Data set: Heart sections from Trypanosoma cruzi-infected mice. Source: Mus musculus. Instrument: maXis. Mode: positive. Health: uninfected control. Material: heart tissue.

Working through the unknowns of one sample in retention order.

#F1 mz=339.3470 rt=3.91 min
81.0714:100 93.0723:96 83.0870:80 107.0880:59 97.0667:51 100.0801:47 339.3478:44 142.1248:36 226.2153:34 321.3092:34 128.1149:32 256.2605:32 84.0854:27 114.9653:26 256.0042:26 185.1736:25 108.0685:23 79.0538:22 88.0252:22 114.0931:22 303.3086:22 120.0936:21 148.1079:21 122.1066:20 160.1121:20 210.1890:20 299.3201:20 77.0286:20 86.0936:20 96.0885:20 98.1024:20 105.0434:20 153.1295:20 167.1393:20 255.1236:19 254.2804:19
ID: Low-mass fragments fit 83.0870 C6H11+, 81.0714 C6H9+.

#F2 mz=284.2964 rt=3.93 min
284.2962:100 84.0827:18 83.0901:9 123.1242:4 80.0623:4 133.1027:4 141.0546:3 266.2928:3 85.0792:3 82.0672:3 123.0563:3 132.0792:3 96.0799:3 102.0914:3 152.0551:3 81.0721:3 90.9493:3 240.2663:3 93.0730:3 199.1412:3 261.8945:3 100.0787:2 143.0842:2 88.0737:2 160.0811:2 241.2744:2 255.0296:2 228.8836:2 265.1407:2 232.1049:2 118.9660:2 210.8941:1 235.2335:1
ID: Tentative composition C18H38NO+. This scan alone may not settle the call.

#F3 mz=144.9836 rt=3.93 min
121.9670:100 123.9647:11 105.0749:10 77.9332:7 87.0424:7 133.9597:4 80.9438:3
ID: Tentative composition C5H2N2NaS+. This scan alone may not settle the call. Much of the strong signal is not assigned to this ion.

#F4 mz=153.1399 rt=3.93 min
153.1403:100[C9H17N2+ (precursor)] 96.0826:11 125.1089:11[C7H13N2+ (C2H4 lost)] 137.1067:9[C8H13N2+ (CH4 lost)] 128.9510:7 98.0829:7 111.0891:6 110.0862:5 84.0668:5
ID: Ion formula C9H17N2+; adduct and structure open.

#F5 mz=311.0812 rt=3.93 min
92.0508:100[C6H6N+] 156.0786:82 108.0452:41[C6H6NO+] 141.0530:32 311.0819:29[C12H15N4O4S+ (precursor)] 145.0657:23[C10H9O+ (C2H6N4O3S lost)] 184.0819:21 189.0744:20 99.0618:18 270.2790:18 110.0591:17[C6H8NO+] 153.1310:17 246.1126:17 113.0345:16[C4H5N2O2+ (C8H10N2O2S lost)] 172.1111:15 179.0821:15[C9H11N2O2+ (C3H4N2O2S lost)] 124.0469:14 268.3044:14 266.1326:13 271.2703:13 93.0709:12[C7H9+] 140.9860:12 252.1902:12 268.0413:12[C10H10N3O4S+ (C2H5N lost)] 156.0096:11 128.0596:11 218.0259:11 93.0533:10 309.2044:10 154.0609:10[C6H8N3O2+ (C6H7NO2S lost)] 234.0623:9 309.2819:9 137.1798:8 193.1251:8 125.0960:7[C8H13O+ (C4H2N4O3S lost)] 164.8663:7
ID: Tentatively Sulfadimethoxine, COc1cc(NS(=O)(=O)c2ccc(N)cc2)nc(OC)n1 (C12H14N4O4S, [M+H]+).
Ranked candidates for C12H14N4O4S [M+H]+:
  56% Sulfadimethoxine, COc1cc(NS(=O)(=O)c2ccc(N)cc2)nc(OC)n1
  10% Sulfadoxine, COc1ncnc(NS(=O)(=O)c2ccc(N)cc2)c1OC
  7% sulphamoprine, COc1cc(OC)nc(NS(=O)(=O)c2ccc(N)cc2)n1
  27% other

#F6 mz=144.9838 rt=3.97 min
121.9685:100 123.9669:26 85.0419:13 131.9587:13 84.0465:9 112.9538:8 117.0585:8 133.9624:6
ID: Tentative composition C5H2N2NaS+. This scan alone may not settle the call. Much of the strong signal is not assigned to this ion.

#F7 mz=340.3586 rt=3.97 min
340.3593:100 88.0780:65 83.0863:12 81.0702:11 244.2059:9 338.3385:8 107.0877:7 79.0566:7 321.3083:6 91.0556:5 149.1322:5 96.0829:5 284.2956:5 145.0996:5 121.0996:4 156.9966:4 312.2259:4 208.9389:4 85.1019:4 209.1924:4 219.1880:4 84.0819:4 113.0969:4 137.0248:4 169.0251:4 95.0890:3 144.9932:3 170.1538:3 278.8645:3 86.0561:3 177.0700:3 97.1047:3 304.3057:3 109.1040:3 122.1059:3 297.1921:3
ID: Low-mass fragments fit 85.1019 C6H13+, 84.0819 C5H10N+, 83.0863 C6H11+, 81.0702 C6H9+.

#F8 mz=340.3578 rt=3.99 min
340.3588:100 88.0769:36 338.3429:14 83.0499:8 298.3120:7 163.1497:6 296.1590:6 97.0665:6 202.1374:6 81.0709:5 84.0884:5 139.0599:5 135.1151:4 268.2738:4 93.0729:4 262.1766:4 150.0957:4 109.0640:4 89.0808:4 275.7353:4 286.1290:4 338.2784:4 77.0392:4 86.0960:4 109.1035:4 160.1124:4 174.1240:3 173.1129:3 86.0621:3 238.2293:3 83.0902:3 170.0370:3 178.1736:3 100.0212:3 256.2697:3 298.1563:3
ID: Losses from the precursor: C3H6 to 298.3120. Candidate ion formulas, none certain: C22H46NO+ 0.76. Top candidate: [M+H]+ of C22H45NO. Assuming C22H46NO+: assigned ions: 298.3120 C19H40NO+, 163.1497 C12H19+, 97.0665 C6H9O+, 88.0769 C4H10NO+, 86.0960 C5H12N+, 83.0499 C5H7O+, 81.0709 C6H9+.

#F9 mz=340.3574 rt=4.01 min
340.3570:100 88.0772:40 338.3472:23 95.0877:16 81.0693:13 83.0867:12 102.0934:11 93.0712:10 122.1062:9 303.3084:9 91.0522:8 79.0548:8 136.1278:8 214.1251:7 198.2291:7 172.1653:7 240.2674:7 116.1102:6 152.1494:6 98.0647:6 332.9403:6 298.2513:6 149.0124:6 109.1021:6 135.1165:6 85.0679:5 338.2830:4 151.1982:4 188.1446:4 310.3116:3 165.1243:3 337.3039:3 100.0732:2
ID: Low-mass fragments fit 109.1021 C8H13+, 93.0712 C7H9+, 88.0772 C4H10NO+, 83.0867 C6H11+, 79.0548 C6H7+.

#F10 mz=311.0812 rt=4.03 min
156.0808:100[C11H10N+ (CH5N3O4S lost)] 108.0465:85 92.0518:43[C3H10NS+] 141.0533:26 156.0123:20[C6H6NO2S+ (C6H9N3O2 lost)] 110.0594:19[C6H8NO+] 174.0603:14 218.0260:14 88.0785:12 139.0490:11[C6H7N2O2+ (C6H8N2O2S lost)] 106.0496:11[C3H8NO3+] 79.0548:10[C6H7+] 88.0377:10 157.0809:10 173.0609:10 268.1903:10 93.0591:9 311.0834:9[C12H15N4O4S+ (precursor)] 155.0597:9 157.0172:9 109.0772:9[C6H9N2+] 110.0362:9 183.1065:9 158.0894:9 176.1196:9[C10H14N3+ (C2HNO4S lost)] 81.0521:8 111.0212:8 111.0470:8 154.0638:8 242.2832:8 309.1327:8 150.0907:7[C9H12NO+ (C3H3N3O3S lost)] 172.0501:7[C9H6N3O+ (C3H9NO3S lost)] 245.1032:7[C12H13N4O2+ (H2O2S lost)] 96.0308:7[CH6NO4+] 145.0302:7
ID: Tentatively Sulfadimethoxine, COc1cc(NS(=O)(=O)c2ccc(N)cc2)nc(OC)n1 (C12H14N4O4S, [M+H]+). Likely class: Benzene and substituted derivatives.
Ranked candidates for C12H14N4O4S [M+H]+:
  65% Sulfadimethoxine, COc1cc(NS(=O)(=O)c2ccc(N)cc2)nc(OC)n1
  22% sulphamoprine, COc1cc(OC)nc(NS(=O)(=O)c2ccc(N)cc2)n1
  7% Sulfadoxine, COc1ncnc(NS(=O)(=O)c2ccc(N)cc2)c1OC
  6% other

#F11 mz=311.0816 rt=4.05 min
92.0514:100[C3H10NS+] 108.0464:72 156.0784:67 311.0827:33[C12H15N4O4S+ (precursor)] 173.0561:21[C6H9N2O4+ (C6H6N2S lost)] 309.3312:15 160.0761:15[C10H10NO+ (C2H5N3O3S lost)] 174.0589:14[C7H12NO2S+ (C5H3N3O2 lost)] 223.1293:14 80.0516:13 115.0340:13[C4H7N2S+ (C8H8N2O4 lost)] 126.0675:12 139.0426:12[C4H11O3S+ (C8H4N4O lost)] 294.2376:11 270.1770:11 84.0441:10[C4H6NO+] 189.0737:10 157.0825:10 115.0736:10 110.0594:9[C6H8NO+] 141.0540:9[C7H9O3+ (C5H6N4OS lost)] 124.0538:9 100.0032:9[C3H2NO3+] 158.1059:9 120.0471:9[C4H10NOS+ (C8H5N3O3 lost)] 124.0124:8 146.9956:8 154.0609:8[C6H8N3O2+ from *Nc1cc(OC)nc(OC)n1] 214.8740:8 88.0212:7[C3H6NS+] 212.1035:7[C9H14N3O3+ (C3HNOS lost)] 100.0773:6[C5H10NO+] 139.8638:6 230.0794:6 88.0784:5 111.0820:5[C7H11O+ (C5H4N4O3S lost)]
ID: Likely Sulfadimethoxine, COc1cc(NS(=O)(=O)c2ccc(N)cc2)nc(OC)n1 (C12H14N4O4S, [M+H]+).
Ranked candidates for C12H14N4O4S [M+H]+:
  78% Sulfadimethoxine, COc1cc(NS(=O)(=O)c2ccc(N)cc2)nc(OC)n1
  11% sulphamoprine, COc1cc(OC)nc(NS(=O)(=O)c2ccc(N)cc2)n1
  5% Sulfadoxine, COc1ncnc(NS(=O)(=O)c2ccc(N)cc2)c1OC
  6% other

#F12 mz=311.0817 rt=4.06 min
156.0773:100[C6H10N3O2+ from *Nc1cc(OC)nc(OC)n1] 92.0515:59[C3H10NS+] 108.0456:51[C6H6NO+] 311.0792:42[C12H15N4O4S+ (precursor)] 141.0546:26[C7H9O3+ (C5H6N4OS lost)] 80.0526:25 236.0351:20 309.2960:20 245.1079:18 81.0694:16[C6H9+] 79.0219:15[C2H7OS+] 156.0117:15[C6H6NO2S+ from *S(=O)(=O)c1ccc(N)cc1] 144.1422:11 93.0533:10 206.0945:10[C10H12N3O2+ (C2H3NO2S lost)] 127.0478:9 154.0644:9 169.0898:9 91.0579:8[C4H11S+] 131.0535:8[C6H11OS+ (C6H4N4O3 lost)] 123.0564:8[C6H7N2O+ (C6H8N2O3S lost)] 75.9440:8 115.0059:8 124.0865:8[C6H10N3+ (C6H5NO4S lost)] 83.0864:7[C6H11+] 196.0891:7[C9H14N3S+ (C3HNO4 lost)] 296.1332:7 153.0941:6 230.0788:6 130.0706:6 157.0835:5 102.0897:5 231.1360:4
ID: Likely Sulfadimethoxine, COc1cc(NS(=O)(=O)c2ccc(N)cc2)nc(OC)n1 (C12H14N4O4S, [M+H]+).
Ranked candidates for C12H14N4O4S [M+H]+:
  78% Sulfadimethoxine, COc1cc(NS(=O)(=O)c2ccc(N)cc2)nc(OC)n1
  12% sulphamoprine, COc1cc(OC)nc(NS(=O)(=O)c2ccc(N)cc2)n1
  6% Sulfadoxine, COc1ncnc(NS(=O)(=O)c2ccc(N)cc2)c1OC
  4% other

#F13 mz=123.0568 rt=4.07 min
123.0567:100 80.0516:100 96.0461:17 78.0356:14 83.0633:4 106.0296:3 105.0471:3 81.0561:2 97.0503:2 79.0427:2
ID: Tentative composition C6H7N2O+. This scan alone may not settle the call.

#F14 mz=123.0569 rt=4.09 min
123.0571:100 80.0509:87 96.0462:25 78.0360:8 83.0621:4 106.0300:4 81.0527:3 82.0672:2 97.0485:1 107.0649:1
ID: Losses from the precursor: HCN to 96.0462, HNCO to 80.0509. Low-mass fragments fit 80.0509 C5H6N+.

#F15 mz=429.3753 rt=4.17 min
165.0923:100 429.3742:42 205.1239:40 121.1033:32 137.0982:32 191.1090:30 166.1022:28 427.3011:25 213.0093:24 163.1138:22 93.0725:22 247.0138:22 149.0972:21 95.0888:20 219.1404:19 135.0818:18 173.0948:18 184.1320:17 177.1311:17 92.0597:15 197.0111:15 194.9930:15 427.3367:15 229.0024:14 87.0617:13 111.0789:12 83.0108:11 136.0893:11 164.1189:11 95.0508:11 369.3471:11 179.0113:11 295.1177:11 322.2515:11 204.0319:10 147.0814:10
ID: Tentative composition C29H49O2+. The call may need more than this one scan. Much of the strong signal is not assigned to this ion.

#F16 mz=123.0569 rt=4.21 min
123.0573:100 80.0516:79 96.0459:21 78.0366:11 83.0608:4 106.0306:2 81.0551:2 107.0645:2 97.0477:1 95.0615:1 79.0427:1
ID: Losses from the precursor: HCN to 96.0459, HNCO to 80.0516, CH3NO to 78.0366. Low-mass fragments fit 96.0459 C5H6NO+.
